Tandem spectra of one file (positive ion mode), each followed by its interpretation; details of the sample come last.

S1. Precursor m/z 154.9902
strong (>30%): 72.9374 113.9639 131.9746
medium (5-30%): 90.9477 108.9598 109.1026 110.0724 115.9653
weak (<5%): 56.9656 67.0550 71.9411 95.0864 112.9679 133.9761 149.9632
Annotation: Likely inorganic or metal-containing ion. Estimated probability 0.80. RT 3.7 min.

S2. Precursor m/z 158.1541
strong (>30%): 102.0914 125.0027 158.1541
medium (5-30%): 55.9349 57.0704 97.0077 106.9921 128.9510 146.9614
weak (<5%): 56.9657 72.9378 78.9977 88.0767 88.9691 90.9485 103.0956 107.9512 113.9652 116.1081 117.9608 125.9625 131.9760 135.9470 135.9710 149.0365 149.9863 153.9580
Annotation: Ion C9H20NO+, likely [M+H]+ of C9H19NO; structure open. RT 4.1 min.

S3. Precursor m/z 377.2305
strong (>30%): 377.2299 [C20H34NaO5+ precursor]
medium (5-30%): 359.2191 [C20H32NaO4+ (loss of H2O)] 360.2290 [C20H33NaO4+•]
weak (<5%): 76.0362 85.0737 85.9067 123.1233 269.3285 310.9402 315.1962
Annotation: [M+Na]+ of C20H34O5; best candidate, uncertain: dinoprost, CCCCCC(O)C=CC1C(O)CC(O)C1CC=CCCCC(=O)O. Class: Fatty Acyls. Estimated probability 0.63. RT 3.9 min.
Ranked candidates for C20H34O5 [M+Na]+: dinoprost, CCCCCC(O)C=CC1C(O)CC(O)C1CC=CCCCC(=O)O 0.63; 5-F2c-IsoP, CCCCCC=CCC1C(O)CC(O)C1C=CC(O)CCCC(=O)O 0.08; CCC(O)C=CC1C(O)CC(O)C1CC=CCCCCCCC(=O)O 0.05; 11-epi-8-F2t-IsoP, CCCCCC1C(O)CC(O)C1C=CC(O)CC=CCCCC(=O)O 0.05; CCCCCC=CCC(O)C=CC1C(O)CC(O)C1CCCC(=O)O 0.04; something else 0.15

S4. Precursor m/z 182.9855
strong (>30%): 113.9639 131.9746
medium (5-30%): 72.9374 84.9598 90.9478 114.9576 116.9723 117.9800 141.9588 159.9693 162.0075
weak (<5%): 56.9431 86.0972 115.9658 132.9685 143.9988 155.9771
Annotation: Likely inorganic or metal-containing ion. Estimated probability 0.80. RT 3.6 min.

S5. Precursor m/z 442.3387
strong (>30%): 59.0496 [C3H7O+] 117.0912 [C6H13O2+]
medium (5-30%): 57.0340 [C3H5O+] 175.1332 [C9H19O3+]
weak (<5%): 60.0534 115.0767 118.0958 233.1750 425.3120
Annotation: [M+NH4]+ of C21H44O8, probably PPG (7), CC(O)COC(C)COC(C)COC(C)COC(C)COC(C)COC(C)CO. Class: Organooxygen compounds. Estimated probability 0.86. RT 3.6 min.
Ranked candidates for C21H44O8 [M+NH4]+: PPG (7), CC(O)COC(C)COC(C)COC(C)COC(C)COC(C)COC(C)CO 0.86; CC(O)COCC(C)OCC(C)OCC(C)OCC(C)OCC(C)OCC(C)O 0.03; something else 0.11

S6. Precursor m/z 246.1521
strong (>30%): 81.0700 [C6H9+ (loss of C6H15NO2S)] 87.0264 [C4H7S+ (loss of C8H17NO2)] 142.1593 [C9H20N+ (loss of C3H4O2S)] 200.1471 [C11H22NS+ (loss of CH2O2)] 229.1257 [C12H21O2S+ (loss of NH3)] 246.1521 [C12H24NO2S+ precursor]
medium (5-30%): 55.0184 [C3H3O+ (loss of C9H21NOS)] 55.0547 [C4H7+ (loss of C8H17NO2S)] 57.0704 [C4H9+ (loss of C8H15NO2S)] 58.9955 [C2H3S+ (loss of C10H21NO2)] 67.0546 [C5H7+ (loss of C7H17NO2S)] 69.0702 [C5H9+ (loss of C7H15NO2S)] 76.0218 [C2H6NS+ (loss of C10H18O2)] 83.0856 [C6H11+ (loss of C6H13NO2S)] 86.9900 [C3H3OS+ (loss of C9H21NO)] 101.0421 [C5H9S+ (loss of C7H15NO2)] 105.0018 116.0531 [C5H10NS+ (loss of C7H14O2)] 123.1170 [C9H15+ (loss of C3H9NO2S)] 143.1628 157.1045 [C9H17S+ (loss of C3H7NO2)] 201.1506 227.1872 229.1043 230.1288
weak (<5%): 88.0224 [C3H6NS+ (loss of C9H18O2)] 88.0403 [C3H6NO2+ (loss of C9H18S)] 115.0594
Annotation: [M+H]+ of C12H23NO2S, probably 2-octyl-1,3-thiazolidine-4-carboxylic acid, CCCCCCCCC1NC(C(=O)O)CS1. Class: Carboxylic acids and derivatives. Estimated probability 0.70. RT 3.8 min.
Ranked candidates for C12H23NO2S [M+H]+: 2-octyl-1,3-thiazolidine-4-carboxylic acid, CCCCCCCCC1NC(C(=O)O)CS1 0.70; something else 0.30

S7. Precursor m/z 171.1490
strong (>30%): 72.0447 [C3H6NO+ (loss of C6H13N)] 89.0710 [C3H9N2O+ (loss of C6H10)] 122.0194 150.0143 171.1493 [C9H19N2O+ precursor]
medium (5-30%): 55.0550 [C4H7+ (loss of C5H12N2O)] 83.0856 [C6H11+ (loss of C3H8N2O)] 88.9528 99.0043 132.0054 148.9793 149.9404
weak (<5%): 90.0751 90.9039 97.0084 102.0921 107.9517 109.1027 125.9633 130.9674
Annotation: [M+H]+ of C9H18N2O; best candidate, uncertain: 3-Cyclohexyl-1,1-dimethylurea, CN(C)C(=O)NC1CCCCC1. This scan alone may not settle the call. Estimated probability 0.58. RT 4.0 min.
Ranked candidates for C9H18N2O [M+H]+: 3-Cyclohexyl-1,1-dimethylurea, CN(C)C(=O)NC1CCCCC1 0.58; something else 0.42

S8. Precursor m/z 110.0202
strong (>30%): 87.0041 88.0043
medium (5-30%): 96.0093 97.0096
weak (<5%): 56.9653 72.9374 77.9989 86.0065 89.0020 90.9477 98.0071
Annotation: Likely magnesium adduct ion: MgC2H4N3O+. This scan alone may not settle the call. Estimated probability 0.89. RT 3.7 min.

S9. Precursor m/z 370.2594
strong (>30%): 161.0984 245.1898 [C17H25O+ (loss of C3H11NO4)] 299.1998 [C20H27O2+ (loss of H9NO3)] 317.2105 [C20H29O3+ (loss of 2 H2O + NH3)]
medium (5-30%): 67.0552 [C5H7+] 79.0552 [C6H7+] 81.0707 [C6H9+] 93.0709 [C7H9+] 95.0865 [C7H11+] 99.0814 [C6H11O+] 105.0712 107.0867 [C8H11+] 109.1023 [C8H13+] 117.0710 [C9H9+] 119.0870 121.1022 [C9H13+] 131.0874 133.1030 135.1189 145.1013 [C11H13+] 157.1032 173.0979 201.1308 215.1464 227.1831 271.2103 281.1897 [C20H25O+ (loss of H11NO4)] 300.2084 [C20H28O2+•]
Annotation: Likely Prostaglandin E2, CCCCCC(O)C=CC1C(O)CC(=O)C1CC=CCCCC(=O)O or a close isomer (C20H32O5, [M+NH4]+). Estimated probability 0.82. RT 4.0 min.
Ranked candidates for C20H32O5 [M+NH4]+: Prostaglandin E2, CCCCCC(O)C=CC1C(O)CC(=O)C1CC=CCCCC(=O)O 0.48; CCCCCC=CCC1C(=O)CC(O)C1C=CC(O)CCCC(=O)O 0.09; something else 0.43

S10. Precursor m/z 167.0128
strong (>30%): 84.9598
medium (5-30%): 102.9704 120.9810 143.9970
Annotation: Likely inorganic or metal-containing ion. Estimated probability 0.80. RT 4.0 min.

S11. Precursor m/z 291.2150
strong (>30%): 57.0340 [C3H5O+]
medium (5-30%): 59.0500 [C3H7O+] 99.0812 [C6H11O+ (loss of C9H20O4)] 157.1235 [C9H17O2+ (loss of C6H14O3)] 253.2399
weak (<5%): 81.0705 [C6H9+]
Annotation: [M+H]+ of C15H30O5; a weak lead is C=CCOCC(C)OCC(C)OCC(C)OCC(C)O or something close to it. Estimated probability 0.51. RT 3.8 min.
Ranked candidates for C15H30O5 [M+H]+: C=CCOCC(C)OCC(C)OCC(C)OCC(C)O 0.40; 2-[2-[2-(2-prop-2-enoxypropoxy)propoxy]propoxy]propan-1-ol, C=CCOC(C)COC(C)COC(C)COC(C)CO 0.18; something else 0.42

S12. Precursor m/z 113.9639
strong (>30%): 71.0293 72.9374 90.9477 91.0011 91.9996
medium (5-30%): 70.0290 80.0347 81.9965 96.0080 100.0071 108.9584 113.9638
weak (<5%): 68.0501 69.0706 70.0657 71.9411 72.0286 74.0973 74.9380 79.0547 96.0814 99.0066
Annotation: Likely iron adduct ion: FeC2H4NO+. Estimated probability 0.97. RT 3.9 min.

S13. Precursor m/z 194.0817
strong (>30%): 162.0550 [C9H8NO2+ (loss of CH4O)]
medium (5-30%): 79.0545 [C6H7+ (loss of C4H5NO3)] 109.9601 135.0442 [C8H7O2+ (loss of C2H5NO)] 163.0584 180.0661 [C9H10NO3+ (loss of CH2)] 194.0842
weak (<5%): 58.0659 81.0709 [C6H9+ (loss of C4H3NO3)] 113.9651 119.0865 131.9762 134.0618 135.1185
Annotation: Ion C10H12NO3+, likely [M+H]+ of C10H11NO3; structure open. Estimated probability 0.84. RT 3.8 min.

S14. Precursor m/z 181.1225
strong (>30%): 181.1225 [C11H17O2+ precursor]
medium (5-30%): 95.0855 [C7H11+ (loss of C4H6O2)] 107.0856 [C8H11+ (loss of C3H6O2)] 113.9639 121.1014 [C9H13+ (loss of C2H4O2)] 131.9744 135.1170 [C10H15+ (loss of CH2O2)] 139.0757 [C8H11O2+ (loss of C3H6)] 145.1015 [C11H13+ (loss of 2 H2O)] 163.1117 [C11H15O+ (loss of H2O)]
weak (<5%): 59.0499 [C3H7O+ (loss of C8H10O)] 72.9373 79.0553 [C6H7+ (loss of C5H10O2)] 81.0700 [C6H9+ (loss of C5H8O2)] 90.9485 93.0699 [C7H9+ (loss of C4H8O2)] 109.1024 [C8H13+ (loss of C3H4O2)] 111.9696 119.0869 123.0805 [C8H11O+ (loss of C3H6O)] 125.0601 [C7H9O2+ (loss of C4H8)] 136.1205 137.1341 141.9588 153.1293 159.9695 164.1153 176.9807
Annotation: [M+H]+ of C11H16O2, probably Dihydroactinidiolide, CC1(C)CCCC2(C)OC(=O)C=C12. Class: Benzofurans. Estimated probability 0.81. RT 3.9 min.
Ranked candidates for C11H16O2 [M+H]+: Dihydroactinidiolide, CC1(C)CCCC2(C)OC(=O)C=C12 0.81; something else 0.19

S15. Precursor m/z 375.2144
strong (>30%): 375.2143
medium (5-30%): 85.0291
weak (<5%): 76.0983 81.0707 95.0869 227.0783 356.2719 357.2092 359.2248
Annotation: [M+Na]+ of C20H32O5; a weak lead is Prostaglandin H2, CCCCCC(O)C=CC1C2CC(OO2)C1CC=CCCCC(=O)O or something close to it. RT 3.9 min.

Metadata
Species: Mus musculus
Instrument: Q-Exactive
Preparation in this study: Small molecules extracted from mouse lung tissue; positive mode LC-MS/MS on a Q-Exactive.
Method: positive mode LC-MS/MS, Q-Exactive
Medium: high-fat diet
Material: lung tissue
Genotype: LDLR knockout
Data set: Mouse Lung Tissue Extract
Keywords: Mouse, Lung
